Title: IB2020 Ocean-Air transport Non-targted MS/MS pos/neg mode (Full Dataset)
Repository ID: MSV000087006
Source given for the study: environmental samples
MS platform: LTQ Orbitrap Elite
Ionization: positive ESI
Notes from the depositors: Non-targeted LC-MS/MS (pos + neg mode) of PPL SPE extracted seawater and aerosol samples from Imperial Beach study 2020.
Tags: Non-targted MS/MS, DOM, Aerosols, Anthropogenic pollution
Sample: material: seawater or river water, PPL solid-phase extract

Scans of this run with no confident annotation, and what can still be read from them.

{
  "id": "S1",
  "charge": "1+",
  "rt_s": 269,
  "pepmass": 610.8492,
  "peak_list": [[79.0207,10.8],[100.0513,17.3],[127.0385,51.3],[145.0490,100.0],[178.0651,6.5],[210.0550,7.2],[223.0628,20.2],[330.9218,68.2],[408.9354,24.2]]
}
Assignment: Fragments with one fitting formula: 145.0490 C6H9O4+, 127.0385 C6H7O3+. Formula: undetermined. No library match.

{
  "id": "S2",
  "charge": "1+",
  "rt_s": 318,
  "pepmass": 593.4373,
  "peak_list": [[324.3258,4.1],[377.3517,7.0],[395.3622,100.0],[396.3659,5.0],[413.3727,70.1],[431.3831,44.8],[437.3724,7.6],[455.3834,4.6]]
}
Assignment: Precursor loses C6H10O5 to 431.3831, C6H12O6 to 413.3727. Formula: undetermined. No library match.

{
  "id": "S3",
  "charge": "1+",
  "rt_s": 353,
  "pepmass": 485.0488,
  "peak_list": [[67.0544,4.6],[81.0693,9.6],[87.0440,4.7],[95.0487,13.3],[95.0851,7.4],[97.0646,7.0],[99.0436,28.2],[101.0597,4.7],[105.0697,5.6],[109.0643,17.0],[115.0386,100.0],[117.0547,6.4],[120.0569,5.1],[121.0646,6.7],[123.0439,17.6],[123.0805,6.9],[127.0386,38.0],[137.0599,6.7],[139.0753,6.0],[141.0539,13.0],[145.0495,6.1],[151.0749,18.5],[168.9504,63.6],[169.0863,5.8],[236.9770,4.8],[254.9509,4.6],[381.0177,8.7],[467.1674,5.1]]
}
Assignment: Fragments with one fitting formula: 151.0749 C9H11O2+, 141.0539 C7H9O3+, 139.0753 C8H11O2+, 127.0386 C6H7O3+, 123.0805 C8H11O+, 123.0439 C7H7O2+, 121.0646 C8H9O+, 117.0547 C5H9O3+, 115.0386 C5H7O3+, 109.0643 C7H9O+, 105.0697 C8H9+, 99.0436 C5H7O2+, 97.0646 C6H9O+, 95.0851 C7H11+, 95.0487 C6H7O+, 81.0693 C6H9+. Formula: undetermined. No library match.
